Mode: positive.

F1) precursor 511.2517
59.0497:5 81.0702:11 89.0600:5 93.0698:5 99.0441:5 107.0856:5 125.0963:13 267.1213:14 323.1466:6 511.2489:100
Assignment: Fragments with one fitting formula: 125.0963 C8H13O+, 107.0856 C8H11+, 99.0441 C5H7O2+, 93.0698 C7H9+, 89.0600 C4H9O2+, 81.0702 C6H9+, 59.0497 C3H7O+. RT = 272 s

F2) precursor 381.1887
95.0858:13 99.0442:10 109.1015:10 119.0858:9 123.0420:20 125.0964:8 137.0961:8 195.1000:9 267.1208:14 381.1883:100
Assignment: Fragments with one fitting formula: 137.0961 C9H13O+, 125.0964 C8H13O+, 119.0858 C9H11+, 109.1015 C8H13+, 99.0442 C5H7O2+, 95.0858 C7H11+. RT = 272 s

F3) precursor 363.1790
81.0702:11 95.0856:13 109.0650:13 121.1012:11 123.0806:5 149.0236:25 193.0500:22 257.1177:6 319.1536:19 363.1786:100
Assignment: Best ion formula, uncertain: C20H27O6+. RT = 272 s.
Fragment ions: 363.1786 C20H27O6+ (precursor); 319.1536 C18H23O5+ loss of C2H4O; 257.1177 C16H17O3+ loss of C4H10O3; 193.0500 C10H9O4+ loss of C10H18O2; 149.0236 C8H5O3+; 123.0806 C8H11O+; 121.1012 C9H13+; 109.0650 C7H9O+; 95.0856 C7H11+; 81.0702 C6H9+

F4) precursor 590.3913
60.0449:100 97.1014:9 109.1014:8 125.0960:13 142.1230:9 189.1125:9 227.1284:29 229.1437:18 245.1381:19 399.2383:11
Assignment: Fragments with one fitting formula: 142.1230 C8H16NO+, 125.0960 C8H13O+, 109.1014 C8H13+, 97.1014 C7H13+, 60.0449 C2H6NO+. Candidate ion formulas, none certain: C30H56NO10+ (score 0.25, explains 100%). RT = 273 s

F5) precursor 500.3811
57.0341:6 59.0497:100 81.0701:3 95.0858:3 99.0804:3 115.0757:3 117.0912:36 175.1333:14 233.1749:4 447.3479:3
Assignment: Likely PPG (8), CC(O)COC(C)COC(C)COC(C)COC(C)COC(C)COC(C)COC(C)CO (C24H50O9, [M+NH4]+). RT = 274 s.
Ranked candidates for C24H50O9 [M+NH4]+: PPG (8), CC(O)COC(C)COC(C)COC(C)COC(C)COC(C)COC(C)COC(C)CO, p=0.72; CC(O)COC(C)COC(C)COC(C)COCC(C)OCC(C)OCC(C)OCC(C)O, p=0.06; something else, p=0.22
Fragment ions: 233.1749 C12H25O4+; 175.1333 C9H19O3+; 117.0912 C6H13O2+; 59.0497 C3H7O+; 57.0341 C3H5O+

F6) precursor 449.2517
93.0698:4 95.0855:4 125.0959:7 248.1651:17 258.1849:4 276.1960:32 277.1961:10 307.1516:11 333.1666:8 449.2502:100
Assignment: Likely formula C23H38O7 ([M+Na]+, ion C23H38NaO7+). A better scan would help confirm this. RT = 274 s.
Fragment ions: 449.2502 C23H38NaO7+ (precursor); 333.1666 C17H26NaO5+ loss of C6H12O2; 307.1516 C15H24NaO5+ loss of C8H14O2; 277.1961 C21H25+ loss of C2H13NaO7; 125.0959 C8H13O+; 95.0855 C7H11+; 93.0698 C7H9+

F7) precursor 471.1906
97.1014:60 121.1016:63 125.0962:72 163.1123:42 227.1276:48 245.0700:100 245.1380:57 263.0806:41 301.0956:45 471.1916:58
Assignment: Fragments with one fitting formula: 163.1123 C11H15O+, 125.0962 C8H13O+, 121.1016 C9H13+, 97.1014 C7H13+. Candidate ion formulas, none certain: C19H37O9P2+ (score 0.23, explains 100%). RT = 274 s

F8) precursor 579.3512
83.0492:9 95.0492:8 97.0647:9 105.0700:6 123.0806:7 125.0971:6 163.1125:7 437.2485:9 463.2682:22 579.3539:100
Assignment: Fragments with one fitting formula: 163.1125 C11H15O+, 123.0806 C8H11O+, 105.0700 C8H9+, 97.0647 C6H9O+, 95.0492 C6H7O+, 83.0492 C5H7O+. RT = 275 s

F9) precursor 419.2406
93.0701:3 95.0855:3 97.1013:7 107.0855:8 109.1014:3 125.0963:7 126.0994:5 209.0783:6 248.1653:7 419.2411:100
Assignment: Fragments with one fitting formula: 125.0963 C8H13O+, 109.1014 C8H13+, 107.0855 C8H11+, 97.1013 C7H13+, 95.0855 C7H11+, 93.0701 C7H9+. RT = 276 s

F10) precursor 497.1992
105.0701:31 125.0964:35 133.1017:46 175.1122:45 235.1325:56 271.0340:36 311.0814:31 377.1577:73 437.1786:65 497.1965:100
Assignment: Mass differences fit C2H4O2 to 437.1786. Fragments with one fitting formula: 133.1017 C10H13+, 125.0964 C8H13O+, 105.0701 C8H9+. RT = 276 s

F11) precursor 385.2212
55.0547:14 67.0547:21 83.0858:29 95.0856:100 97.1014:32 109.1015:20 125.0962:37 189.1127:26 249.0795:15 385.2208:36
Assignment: Best ion formula, uncertain: C20H33O7+. A better scan would help confirm this. RT = 276 s.
Fragment ions: 385.2208 C20H33O7+ (precursor); 189.1127 C9H17O4+ loss of C11H16O3; 125.0962 C8H13O+; 109.1015 C8H13+; 97.1014 C7H13+; 95.0856 C7H11+; 83.0858 C6H11+; 67.0547 C5H7+; 55.0547 C4H7+

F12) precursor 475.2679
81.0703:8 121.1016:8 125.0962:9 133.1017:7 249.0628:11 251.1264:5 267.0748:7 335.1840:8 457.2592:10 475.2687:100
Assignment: Mass differences fit H2O to 457.2592. Fragments with one fitting formula: 133.1017 C10H13+, 125.0962 C8H13O+, 121.1016 C9H13+, 81.0703 C6H9+. Candidate ion formulas, none certain: C26H36N4NaO3+ (score 0.09, explains 100%). RT = 277 s

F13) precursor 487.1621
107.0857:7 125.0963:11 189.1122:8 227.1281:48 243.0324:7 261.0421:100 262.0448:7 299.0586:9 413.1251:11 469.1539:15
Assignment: Fragments with one fitting formula: 125.0963 C8H13O+, 107.0857 C8H11+. Candidate ion formulas, none certain: C22H31O10S+ (score 0.35, explains 94%). RT = 278 s

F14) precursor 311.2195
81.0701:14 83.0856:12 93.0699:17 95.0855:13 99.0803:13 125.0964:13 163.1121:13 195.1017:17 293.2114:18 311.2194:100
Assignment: Fragments with one fitting formula: 99.0803 C6H11O+, 95.0855 C7H11+, 93.0699 C7H9+, 83.0856 C6H11+, 81.0701 C6H9+. RT = 278 s

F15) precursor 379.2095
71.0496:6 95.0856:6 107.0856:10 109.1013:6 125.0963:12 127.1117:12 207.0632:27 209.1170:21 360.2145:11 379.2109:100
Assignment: Best ion formula, uncertain: C21H31O6+. A better scan would help confirm this. RT = 278 s.
Fragment ions: 379.2109 C21H31O6+ (precursor); 209.1170 C12H17O3+ loss of C9H14O3; 127.1117 C8H15O+; 125.0963 C8H13O+; 109.1013 C8H13+; 107.0856 C8H11+; 95.0856 C7H11+; 71.0496 C4H7O+

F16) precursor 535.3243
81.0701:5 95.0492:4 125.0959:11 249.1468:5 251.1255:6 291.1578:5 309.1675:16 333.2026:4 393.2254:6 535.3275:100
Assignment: Best ion formula, uncertain: C28H48NaO8+. A better scan would help confirm this. RT = 279 s.
Fragment ions: 535.3275 C28H48NaO8+ (precursor); 393.2254 C20H34NaO6+ loss of C8H14O2; 333.2026 C18H30NaO4+; 309.1675 C15H26NaO5+; 291.1578 C15H24NaO4+; 251.1255 C12H20NaO4+; 249.1468 C13H22NaO3+; 125.0959 C8H13O+; 95.0492 C6H7O+; 81.0701 C6H9+

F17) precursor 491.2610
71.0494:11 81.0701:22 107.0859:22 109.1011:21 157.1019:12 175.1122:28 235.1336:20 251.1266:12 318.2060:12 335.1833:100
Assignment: Fragments with one fitting formula: 157.1019 C12H13+, 109.1011 C8H13+, 107.0859 C8H11+, 81.0701 C6H9+, 71.0494 C4H7O+. Candidate ion formulas, none certain: C25H40NaO8+ (score 0.17, explains 92%). RT = 279 s

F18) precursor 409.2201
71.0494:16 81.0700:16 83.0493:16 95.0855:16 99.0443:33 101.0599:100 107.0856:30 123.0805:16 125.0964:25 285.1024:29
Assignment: Fragments with one fitting formula: 125.0964 C8H13O+, 123.0805 C8H11O+, 107.0856 C8H11+, 101.0599 C5H9O2+, 99.0443 C5H7O2+, 95.0855 C7H11+, 83.0493 C5H7O+, 81.0700 C6H9+, 71.0494 C4H7O+. RT = 280 s

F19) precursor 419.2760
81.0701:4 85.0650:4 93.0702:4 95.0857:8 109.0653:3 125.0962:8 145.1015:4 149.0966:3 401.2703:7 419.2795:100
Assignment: Fragments with one fitting formula: 149.0966 C10H13O+, 145.1015 C11H13+, 125.0962 C8H13O+, 109.0653 C7H9O+, 95.0857 C7H11+, 93.0702 C7H9+, 85.0650 C5H9O+, 81.0701 C6H9+. RT = 280 s

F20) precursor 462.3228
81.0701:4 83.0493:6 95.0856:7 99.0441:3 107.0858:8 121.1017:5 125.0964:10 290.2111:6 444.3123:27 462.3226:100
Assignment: Mass differences fit H2O to 444.3123. Candidate ion formulas, none certain: C27H44NO5+ (score 0.79, explains 96%). If C27H44NO5+: assigned ions: 444.3123 C27H42NO4+, 290.2111 C18H28NO2+, 125.0964 C8H13O+, 121.1017 C9H13+, 107.0858 C8H11+, 99.0441 C5H7O2+, 95.0856 C7H11+, 83.0493 C5H7O+, 81.0701 C6H9+. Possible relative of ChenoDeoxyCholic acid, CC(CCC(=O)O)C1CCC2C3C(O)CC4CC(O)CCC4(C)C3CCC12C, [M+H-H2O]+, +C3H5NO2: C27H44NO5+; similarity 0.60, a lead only. RT = 281 s

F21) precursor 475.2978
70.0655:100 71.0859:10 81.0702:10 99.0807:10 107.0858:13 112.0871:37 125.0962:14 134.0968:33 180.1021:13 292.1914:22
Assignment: Fragments with one fitting formula: 134.0968 C9H12N+, 125.0962 C8H13O+, 112.0871 C5H10N3+, 107.0858 C8H11+, 99.0807 C6H11O+, 81.0702 C6H9+, 71.0859 C5H11+, 70.0655 C4H8N+. RT = 282 s

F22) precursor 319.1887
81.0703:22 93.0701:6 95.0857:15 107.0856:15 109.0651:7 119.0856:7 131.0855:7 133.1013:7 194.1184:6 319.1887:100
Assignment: Best ion formula, uncertain: C17H28NaO4+. Another ion of the same compound would help confirm this. RT = 283 s.
Fragment ions: 319.1887 C17H28NaO4+ (precursor); 133.1013 C10H13+ loss of C7H15NaO4; 131.0855 C10H11+ loss of C7H17NaO4; 119.0856 C9H11+; 109.0651 C7H9O+; 107.0856 C8H11+; 95.0857 C7H11+; 93.0701 C7H9+; 81.0703 C6H9+

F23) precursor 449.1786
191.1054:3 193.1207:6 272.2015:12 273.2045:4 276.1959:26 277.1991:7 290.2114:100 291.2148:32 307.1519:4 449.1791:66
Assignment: Best ion formula, uncertain: C21H30NaO9+. A better scan would help confirm this. RT = 283 s

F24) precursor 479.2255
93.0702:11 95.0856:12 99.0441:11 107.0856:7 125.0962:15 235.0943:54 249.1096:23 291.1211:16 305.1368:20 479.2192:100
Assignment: Fragments with one fitting formula: 125.0962 C8H13O+, 107.0856 C8H11+, 99.0441 C5H7O2+, 95.0856 C7H11+, 93.0702 C7H9+. Candidate ion formulas, none certain: C23H36NaO9+ (score 0.26, explains 100%). RT = 283 s

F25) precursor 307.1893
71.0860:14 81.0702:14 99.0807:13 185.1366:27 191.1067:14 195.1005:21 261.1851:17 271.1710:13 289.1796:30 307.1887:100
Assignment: Mass differences fit H2O to 289.1796, CH2O2 to 261.1851. Fragments with one fitting formula: 99.0807 C6H11O+, 81.0702 C6H9+, 71.0860 C5H11+. RT = 283 s

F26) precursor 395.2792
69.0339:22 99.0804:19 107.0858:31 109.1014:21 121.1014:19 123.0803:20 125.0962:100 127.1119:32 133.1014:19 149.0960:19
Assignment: The ion is C23H39O5+. A better scan would help confirm this. RT = 284 s.
Fragment ions: 149.0960 C10H13O+; 133.1014 C10H13+; 127.1119 C8H15O+; 125.0962 C8H13O+; 123.0803 C8H11O+; 121.1014 C9H13+; 109.1014 C8H13+; 107.0858 C8H11+; 99.0804 C6H11O+; 69.0339 C4H5O+

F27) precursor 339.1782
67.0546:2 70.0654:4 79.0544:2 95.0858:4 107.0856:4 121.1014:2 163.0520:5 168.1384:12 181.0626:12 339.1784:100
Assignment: Fragments with one fitting formula: 168.1384 C10H18NO+, 121.1014 C9H13+, 107.0856 C8H11+, 95.0858 C7H11+, 79.0544 C6H7+, 70.0654 C4H8N+, 67.0546 C5H7+. Candidate ion formulas, none certain: C12H28N4O5P+ (score 0.10, explains 96%). RT = 284 s

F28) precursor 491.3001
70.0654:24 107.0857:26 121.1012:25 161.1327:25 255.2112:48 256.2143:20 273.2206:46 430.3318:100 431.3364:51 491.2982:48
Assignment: Fragments with one fitting formula: 161.1327 C12H17+, 121.1012 C9H13+, 107.0857 C8H11+, 70.0654 C4H8N+. RT = 285 s

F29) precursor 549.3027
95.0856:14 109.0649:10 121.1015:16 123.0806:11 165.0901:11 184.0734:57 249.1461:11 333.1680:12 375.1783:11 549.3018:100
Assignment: Fragments with one fitting formula: 123.0806 C8H11O+, 121.1015 C9H13+, 109.0649 C7H9O+, 95.0856 C7H11+. RT = 285 s

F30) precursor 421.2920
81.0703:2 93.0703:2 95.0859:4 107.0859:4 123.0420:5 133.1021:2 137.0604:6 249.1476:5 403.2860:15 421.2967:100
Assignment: Fragments with one fitting formula: 137.0604 C8H9O2+, 107.0859 C8H11+, 95.0859 C7H11+, 93.0703 C7H9+, 81.0703 C6H9+. RT = 286 s

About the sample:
Organism or sample type: Homo sapiens
MS platform: Q Exactive
Study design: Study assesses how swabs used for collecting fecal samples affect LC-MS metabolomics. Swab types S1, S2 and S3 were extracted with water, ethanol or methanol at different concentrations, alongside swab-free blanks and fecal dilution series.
Material: feces
Method: C18 RP-UHPLC Q Exactive positive
Extract: 50% ethanol
Swab type: S3
Study: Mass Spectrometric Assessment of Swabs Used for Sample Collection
